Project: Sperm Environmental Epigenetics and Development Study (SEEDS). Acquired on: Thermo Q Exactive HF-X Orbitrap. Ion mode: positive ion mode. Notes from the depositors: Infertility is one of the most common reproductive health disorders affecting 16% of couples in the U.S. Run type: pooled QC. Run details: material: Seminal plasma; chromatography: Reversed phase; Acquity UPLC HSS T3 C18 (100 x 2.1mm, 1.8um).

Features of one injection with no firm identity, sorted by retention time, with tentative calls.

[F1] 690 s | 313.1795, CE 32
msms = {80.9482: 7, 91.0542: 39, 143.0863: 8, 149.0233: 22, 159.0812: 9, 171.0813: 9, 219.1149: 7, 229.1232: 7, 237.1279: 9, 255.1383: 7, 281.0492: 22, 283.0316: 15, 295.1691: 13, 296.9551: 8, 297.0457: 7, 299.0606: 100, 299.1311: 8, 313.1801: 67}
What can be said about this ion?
Small ions: 91.0542 C7H7+. Commonly read as 91.0542 (benzyl or tropylium), though other structures fit. Formula: undetermined. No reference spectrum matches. The spectrum may be mixed.

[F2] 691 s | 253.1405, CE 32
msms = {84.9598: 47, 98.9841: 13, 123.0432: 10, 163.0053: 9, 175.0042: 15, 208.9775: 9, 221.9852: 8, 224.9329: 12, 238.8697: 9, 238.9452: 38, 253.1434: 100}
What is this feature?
Reads as inorganic or metal-containing ion. (p = 0.80) The spectrum may be mixed.

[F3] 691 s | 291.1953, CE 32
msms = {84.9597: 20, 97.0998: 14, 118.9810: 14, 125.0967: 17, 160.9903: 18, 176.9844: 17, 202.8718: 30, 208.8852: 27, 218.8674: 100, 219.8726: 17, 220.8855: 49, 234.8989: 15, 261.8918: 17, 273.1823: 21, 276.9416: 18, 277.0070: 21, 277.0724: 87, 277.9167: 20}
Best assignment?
Tentative composition C18H27O3+. Much of the strong signal is not assigned to this ion. The spectrum may be mixed.

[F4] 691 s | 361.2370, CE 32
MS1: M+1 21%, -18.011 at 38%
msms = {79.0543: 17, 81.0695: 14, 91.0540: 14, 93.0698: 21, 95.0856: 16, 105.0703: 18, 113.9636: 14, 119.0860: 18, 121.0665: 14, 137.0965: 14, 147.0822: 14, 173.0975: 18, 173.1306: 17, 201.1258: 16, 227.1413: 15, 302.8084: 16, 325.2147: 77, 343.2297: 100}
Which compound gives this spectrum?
Small ions: 137.0965 C9H13O+, 119.0860 C9H11+, 105.0703 C8H9+, 95.0856 C7H11+, 93.0698 C7H9+, 91.0540 C7H7+, 81.0695 C6H9+, 79.0543 C6H7+. Formula: undetermined. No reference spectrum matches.

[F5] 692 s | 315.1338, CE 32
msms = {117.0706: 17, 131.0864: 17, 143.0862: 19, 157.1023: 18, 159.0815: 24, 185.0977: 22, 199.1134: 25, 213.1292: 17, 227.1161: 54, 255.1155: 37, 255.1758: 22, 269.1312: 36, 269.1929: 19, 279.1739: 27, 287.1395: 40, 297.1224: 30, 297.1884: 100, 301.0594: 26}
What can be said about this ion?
Tentative composition C17H19N2O4+. A better scan would help confirm this. The spectrum may be mixed.

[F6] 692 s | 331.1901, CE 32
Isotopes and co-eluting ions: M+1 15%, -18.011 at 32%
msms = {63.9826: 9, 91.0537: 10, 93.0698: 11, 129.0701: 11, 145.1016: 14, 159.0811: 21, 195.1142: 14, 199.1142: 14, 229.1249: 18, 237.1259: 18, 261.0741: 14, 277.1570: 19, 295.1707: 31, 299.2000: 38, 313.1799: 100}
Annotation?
Tentative composition C20H27O4+. (p = 0.90).
Peak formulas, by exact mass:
  91.0537 C7H7+
  93.0698 C7H9+
  129.0701 C10H9+
  145.1016 C11H13+
  159.0811 C11H11O+
  313.1799 C20H25O3+ loss of H2O

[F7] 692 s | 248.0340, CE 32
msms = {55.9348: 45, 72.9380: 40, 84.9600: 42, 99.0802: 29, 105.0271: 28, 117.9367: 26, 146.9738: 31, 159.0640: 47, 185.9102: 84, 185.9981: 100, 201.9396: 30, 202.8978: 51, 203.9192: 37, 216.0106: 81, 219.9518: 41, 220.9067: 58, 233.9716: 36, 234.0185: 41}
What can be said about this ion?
Reads as inorganic or metal-containing ion. (p = 0.80)

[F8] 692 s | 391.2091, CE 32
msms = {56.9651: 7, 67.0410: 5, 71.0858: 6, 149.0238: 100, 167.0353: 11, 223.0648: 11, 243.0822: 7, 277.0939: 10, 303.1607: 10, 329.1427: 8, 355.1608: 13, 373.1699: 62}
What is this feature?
Likely formula C20H32O6 ([M+Na]+, ion C20H32NaO6+). The spectrum may be mixed.
